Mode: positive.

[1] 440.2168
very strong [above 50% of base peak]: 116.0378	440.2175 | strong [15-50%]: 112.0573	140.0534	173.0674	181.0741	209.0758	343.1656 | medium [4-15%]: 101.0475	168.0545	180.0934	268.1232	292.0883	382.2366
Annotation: Not annotated. RT = 86 s

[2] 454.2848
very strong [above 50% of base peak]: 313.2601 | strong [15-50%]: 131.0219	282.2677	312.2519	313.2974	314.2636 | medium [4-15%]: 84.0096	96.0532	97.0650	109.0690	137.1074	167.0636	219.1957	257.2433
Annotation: Low-mass fragments fit 137.1074 C8H13N2+. RT = 326 s

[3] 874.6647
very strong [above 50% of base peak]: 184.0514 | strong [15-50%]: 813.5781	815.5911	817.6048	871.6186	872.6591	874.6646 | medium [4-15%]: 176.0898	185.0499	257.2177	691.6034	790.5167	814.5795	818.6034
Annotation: Losses from the precursor: C4H8 to 818.6034, C3H9N to 815.5911. RT = 391 s

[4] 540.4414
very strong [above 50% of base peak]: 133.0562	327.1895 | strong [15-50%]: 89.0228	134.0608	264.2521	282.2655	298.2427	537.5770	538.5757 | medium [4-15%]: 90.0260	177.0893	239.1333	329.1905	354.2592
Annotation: Low-mass fragments fit 89.0228 C3H5O3+. RT = 395 s

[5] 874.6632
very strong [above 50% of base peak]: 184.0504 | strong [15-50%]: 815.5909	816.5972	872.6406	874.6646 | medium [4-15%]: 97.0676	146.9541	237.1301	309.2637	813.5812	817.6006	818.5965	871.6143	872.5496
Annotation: Losses from the precursor: C3H9N to 815.5909. RT = 407 s

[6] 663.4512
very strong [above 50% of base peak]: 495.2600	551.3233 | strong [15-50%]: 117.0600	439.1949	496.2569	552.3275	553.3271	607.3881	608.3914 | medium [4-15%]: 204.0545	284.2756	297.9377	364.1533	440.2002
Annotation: The ion is C42H64O4P+. Some main peaks are unassigned, so the spectrum may be mixed. RT = 430 s

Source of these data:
Species: Homo sapiens
Mass spectrometer: maXis
Preparation in this study: Sputum thawed, extracted with ethyl acetate/methanol or ethanol, diluted in methanol with ampicillin standard; UPLC Kinetex C18 column, 0.1% formic acid water/acetonitrile gradient, Bruker maXis impact qTOF.
Method: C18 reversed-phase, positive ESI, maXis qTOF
Material: sputum
Title: Cross Sectional CF Sputum Samples
Tags: cystic fibrosis, sputum
